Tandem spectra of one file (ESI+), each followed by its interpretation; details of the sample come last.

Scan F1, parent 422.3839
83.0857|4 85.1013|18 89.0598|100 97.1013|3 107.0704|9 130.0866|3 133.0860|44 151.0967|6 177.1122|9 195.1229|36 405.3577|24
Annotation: Tentatively 2-[2-[2-(2-pentadecoxyethoxy)ethoxy]ethoxy]ethanol, CCCCCCCCCCCCCCCOCCOCCOCCOCCO or a related isomer (C23H48O5, [M+NH4]+). Likely class: Organooxygen compounds. Confidence 0.52. RT 11.6 min.
Peaks: 405.3577 C23H49O5+; 195.1229 C8H19O5+; 151.0967 C6H15O4+; 107.0704 C4H11O3+; 85.1013 C6H13+
Possible structures for C23H48O5 [M+NH4]+ (probability): 2-[2-[2-(2-pentadecoxyethoxy)ethoxy]ethoxy]ethanol, CCCCCCCCCCCCCCCOCCOCCOCCOCCO 52%; something else 48%

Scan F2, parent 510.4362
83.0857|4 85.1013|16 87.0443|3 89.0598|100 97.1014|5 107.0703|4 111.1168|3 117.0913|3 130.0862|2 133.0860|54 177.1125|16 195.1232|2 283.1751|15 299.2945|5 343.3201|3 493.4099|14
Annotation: Tentatively CCCCCCCCCCCCCCCOCCOCCOCCOCCOCCOCCO or a related isomer (C27H56O7, [M+NH4]+). Likely class: Organooxygen compounds. Confidence 0.50. RT 11.6 min.
Peaks: 493.4099 C27H57O7+; 283.1751 C12H27O7+; 97.1014 C7H13+; 85.1013 C6H13+; 83.0857 C6H11+
Possible structures for C27H56O7 [M+NH4]+ (probability): CCCCCCCCCCCCCCCOCCOCCOCCOCCOCCOCCO 50%; something else 50%

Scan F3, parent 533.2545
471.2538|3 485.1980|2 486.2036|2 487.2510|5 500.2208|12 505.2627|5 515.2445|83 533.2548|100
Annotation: C33H33N4O3+; most likely C33H32N4O3 as [M+H]+. No structure assigned. Likely class: Tetrapyrroles and derivatives. Confidence 0.81. RT 11.4 min.
Peaks: 533.2548 C33H33N4O3+ (precursor); 515.2445 C33H31N4O2+; 500.2208 C32H28N4O2+•; 487.2510 C32H31N4O+

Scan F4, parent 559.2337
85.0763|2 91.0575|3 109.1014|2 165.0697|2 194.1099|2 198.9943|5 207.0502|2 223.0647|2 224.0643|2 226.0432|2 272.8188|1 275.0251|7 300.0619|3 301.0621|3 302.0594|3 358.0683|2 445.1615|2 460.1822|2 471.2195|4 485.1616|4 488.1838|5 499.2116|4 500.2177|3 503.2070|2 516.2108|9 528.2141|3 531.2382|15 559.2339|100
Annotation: Precursor loses CO to 531.2382, C2H4O2 to 499.2116. Fragments with one fitting formula: 109.1014 C8H13+, 85.0763 C4H9N2+. RT 11.6 min.

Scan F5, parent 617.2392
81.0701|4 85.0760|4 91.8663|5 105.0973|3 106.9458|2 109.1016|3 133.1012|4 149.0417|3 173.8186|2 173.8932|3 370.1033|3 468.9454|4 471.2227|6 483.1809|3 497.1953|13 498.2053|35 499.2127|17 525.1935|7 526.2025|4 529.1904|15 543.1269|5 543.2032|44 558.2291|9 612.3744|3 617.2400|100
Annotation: Best ion formula, uncertain: C36H33N4O6+. Confidence 0.68. RT 11.4 min.
Peaks: 617.2400 C36H33N4O6+ (precursor); 543.2032 C33H27N4O4+; 529.1904 C34H27NO5+•; 526.2025 C35H28NO4+; 525.1935 C33H25N4O3+; 497.1953 C31H29O6+; 370.1033 C18H16N3O6+; 133.1012 C10H13+; 109.1016 C8H13+; 85.0760 C4H9N2+; 81.0701 C6H9+
Possible structures for C36H32N4O6 [M+H]+ (probability): C=CC1=C(C)C2=NC1=CC1=NC(=CC3=NC4=C(C5=NC(=C2)C(C)=C5C=CC(=O)OC)C(O)(C(=O)OC)C(=O)C4=C3C)C(CC)=C1C (in silico) 7%; C=CC1=C(C)c2cc3[nH]c(cc4nc(c5c6[nH]c(cc1n2)c(CC)c6C(=O)C5(O)C(=O)OC)C(C=CC(=O)O)=C4C)c(C)c3C=C (in silico) 3%; something else 90%

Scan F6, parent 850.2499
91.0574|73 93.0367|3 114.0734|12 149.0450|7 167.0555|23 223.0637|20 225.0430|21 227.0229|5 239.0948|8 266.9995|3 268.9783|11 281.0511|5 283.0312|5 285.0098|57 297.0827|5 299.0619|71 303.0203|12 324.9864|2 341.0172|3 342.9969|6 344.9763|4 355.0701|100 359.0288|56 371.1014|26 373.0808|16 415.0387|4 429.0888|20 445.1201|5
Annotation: Reads as siloxane background ion. Confidence 0.95. RT 11.6 min.

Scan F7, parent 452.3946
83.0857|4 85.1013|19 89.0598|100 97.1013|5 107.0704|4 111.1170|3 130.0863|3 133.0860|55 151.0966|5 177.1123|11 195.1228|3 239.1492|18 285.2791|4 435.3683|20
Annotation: Likely CCCCCCCCCCCCCCOCCOCCOCCOCCOCCO or a close isomer (C24H50O6, [M+NH4]+). Likely class: Organooxygen compounds. Confidence 0.73. RT 11.4 min.
Peaks: 435.3683 C24H51O6+; 239.1492 C10H23O6+; 151.0966 C6H15O4+; 97.1013 C7H13+; 85.1013 C6H13+
Possible structures for C24H50O6 [M+NH4]+ (probability): CCCCCCCCCCCCCCOCCOCCOCCOCCOCCO 73%; something else 27%

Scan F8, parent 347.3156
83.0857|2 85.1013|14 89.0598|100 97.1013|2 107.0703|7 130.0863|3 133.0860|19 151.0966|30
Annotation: Likely 2-[2-(2-tetradecoxyethoxy)ethoxy]ethanol, CCCCCCCCCCCCCCOCCOCCOCCO or a close isomer (C20H42O4, [M+H]+). Likely class: Organooxygen compounds. Confidence 0.72. RT 11.4 min.
Peaks: 151.0966 C6H15O4+; 107.0703 C4H11O3+; 85.1013 C6H13+
Possible structures for C20H42O4 [M+H]+ (probability): 2-[2-(2-tetradecoxyethoxy)ethoxy]ethanol, CCCCCCCCCCCCCCOCCOCCOCCO 72%; something else 28%

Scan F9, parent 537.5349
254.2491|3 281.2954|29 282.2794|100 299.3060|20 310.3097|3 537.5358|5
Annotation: Likely N-[2-(hexadecanoylamino)ethyl]hexadecanamide, CCCCCCCCCCCCCCCC(=O)NCCNC(=O)CCCCCCCCCCCCCCC or a close isomer (C34H68N2O2, [M+H]+). Likely class: Fatty Acyls. Confidence 0.73. RT 11.5 min.
Peaks: 537.5358 C34H69N2O2+ (precursor); 299.3060 C18H39N2O+; 282.2794 C18H36NO+; 281.2954 C18H37N2+
Possible structures for C34H68N2O2 [M+H]+ (probability): N-[2-(hexadecanoylamino)ethyl]hexadecanamide, CCCCCCCCCCCCCCCC(=O)NCCNC(=O)CCCCCCCCCCCCCCC 73%; 2-hexyl-N-[2-(2-hexyldecanoylamino)ethyl]decanamide, CCCCCCCCC(CCCCCC)C(=O)NCCNC(=O)C(CCCCCC)CCCCCCCC 4%; something else 23%

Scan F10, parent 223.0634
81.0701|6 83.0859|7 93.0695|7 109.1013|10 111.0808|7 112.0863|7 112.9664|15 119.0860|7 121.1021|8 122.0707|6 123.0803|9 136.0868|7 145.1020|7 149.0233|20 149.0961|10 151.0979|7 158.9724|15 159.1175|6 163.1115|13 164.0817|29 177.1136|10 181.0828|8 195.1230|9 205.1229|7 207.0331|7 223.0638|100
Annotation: Fragments with one fitting formula: 151.0979 C7H11N4+, 136.0868 C7H10N3+, 119.0860 C9H11+, 111.0808 C7H11O+, 93.0695 C7H9+, 83.0859 C6H11+, 81.0701 C6H9+. RT 11.5 min.

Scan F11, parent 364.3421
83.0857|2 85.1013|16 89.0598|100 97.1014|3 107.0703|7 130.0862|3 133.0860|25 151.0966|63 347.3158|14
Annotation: Tentatively 2-[2-(2-tetradecoxyethoxy)ethoxy]ethanol, CCCCCCCCCCCCCCOCCOCCOCCO or a related isomer (C20H42O4, [M+NH4]+). Likely class: Organooxygen compounds. Confidence 0.61. RT 11.4 min.
Peaks: 347.3158 C20H43O4+; 151.0966 C6H15O4+; 107.0703 C4H11O3+; 85.1013 C6H13+
Possible structures for C20H42O4 [M+NH4]+ (probability): 2-[2-(2-tetradecoxyethoxy)ethoxy]ethanol, CCCCCCCCCCCCCCOCCOCCOCCO 61%; something else 39%

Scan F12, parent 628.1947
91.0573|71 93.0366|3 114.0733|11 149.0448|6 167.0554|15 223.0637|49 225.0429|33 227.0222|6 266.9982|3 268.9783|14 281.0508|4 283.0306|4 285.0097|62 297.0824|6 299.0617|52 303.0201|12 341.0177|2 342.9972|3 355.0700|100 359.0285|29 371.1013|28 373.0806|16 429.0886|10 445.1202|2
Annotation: Reads as siloxane background ion. Confidence 0.95. RT 11.5 min.

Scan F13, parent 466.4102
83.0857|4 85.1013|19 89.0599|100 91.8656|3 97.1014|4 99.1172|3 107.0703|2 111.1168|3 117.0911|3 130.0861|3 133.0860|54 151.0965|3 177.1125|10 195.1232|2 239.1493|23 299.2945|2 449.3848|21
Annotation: Tentatively CCCCCCCCCCCCCCCOCCOCCOCCOCCOCCO or a related isomer (C25H52O6, [M+NH4]+). Likely class: Organooxygen compounds. Confidence 0.54. RT 11.6 min.
Peaks: 449.3848 C25H53O6+; 239.1493 C10H23O6+; 85.1013 C6H13+
Possible structures for C25H52O6 [M+NH4]+ (probability): CCCCCCCCCCCCCCCOCCOCCOCCOCCOCCO 54%; something else 46%

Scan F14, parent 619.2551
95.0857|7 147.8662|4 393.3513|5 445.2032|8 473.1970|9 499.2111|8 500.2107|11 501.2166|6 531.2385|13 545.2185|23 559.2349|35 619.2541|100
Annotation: Best ion formula, uncertain: C36H35N4O6+. Likely class: Tetrapyrroles and derivatives. Confidence 0.69. RT 11.4 min.
Peaks: 619.2541 C36H35N4O6+ (precursor); 559.2349 C34H31N4O4+; 545.2185 C33H29N4O4+; 531.2385 C33H31N4O3+; 501.2166 C33H29N2O3+; 500.2107 C33H28N2O3+•; 499.2111 C31H31O6+; 473.1970 C30H25N4O2+; 445.2032 C29H25N4O+; 95.0857 C7H11+

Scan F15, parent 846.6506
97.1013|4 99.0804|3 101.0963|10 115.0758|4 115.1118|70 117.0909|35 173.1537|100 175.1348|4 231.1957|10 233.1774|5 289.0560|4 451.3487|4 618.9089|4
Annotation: C43H92NO14+; most likely C43H88O14 as [M+NH4]+. No structure assigned. Likely class: Organooxygen compounds. Confidence 0.84. RT 11.5 min.
Peaks: 231.1957 C13H27O3+; 173.1537 C10H21O2+; 117.0909 C6H13O2+; 115.1118 C7H15O+; 101.0963 C6H13O+; 97.1013 C7H13+
Possible structures for C43H88O14 [M+NH4]+ (probability): CCCCOCC(C)OCC(C)OCC(C)OCC(C)OCC(C)OCC(C)OCC(C)OCC(C)OCC(C)OCC(C)OCC(C)OCC(C)OCC(C)O (in silico) 17%; CCCCOC(C)COC(C)COC(C)COC(C)COC(C)COC(C)COC(C)COC(C)COC(C)COC(C)COC(C)COC(C)COC(C)CO 9%; something else 74%

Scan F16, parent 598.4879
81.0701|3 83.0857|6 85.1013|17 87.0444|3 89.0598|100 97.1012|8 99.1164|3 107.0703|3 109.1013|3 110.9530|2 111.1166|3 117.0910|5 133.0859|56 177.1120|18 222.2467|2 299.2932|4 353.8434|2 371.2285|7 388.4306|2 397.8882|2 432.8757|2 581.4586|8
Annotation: Tentatively CCCCCCCCCCCCCCCOCCOCCOCCOCCOCCOCCOCCOCCO or a related isomer (C31H64O9, [M+NH4]+). Likely class: Organooxygen compounds. Confidence 0.68. RT 11.6 min.
Peaks: 371.2285 C16H35O9+; 117.0910 C6H13O2+; 97.1012 C7H13+; 85.1013 C6H13+; 83.0857 C6H11+
Possible structures for C31H64O9 [M+NH4]+ (probability): CCCCCCCCCCCCCCCOCCOCCOCCOCCOCCOCCOCCOCCO 68%; something else 32%

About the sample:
Source given for the study: environmental samples
Mass spectrometer: Q Exactive
Preparation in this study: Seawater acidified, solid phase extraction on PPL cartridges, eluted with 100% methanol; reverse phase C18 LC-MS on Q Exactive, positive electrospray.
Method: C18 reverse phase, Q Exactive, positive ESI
Extract: solid phase extraction (PPL), methanol
Material: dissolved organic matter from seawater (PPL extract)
Project: Lab ETNP 2017 and 2018
Keywords: DOM, marine metabolomes
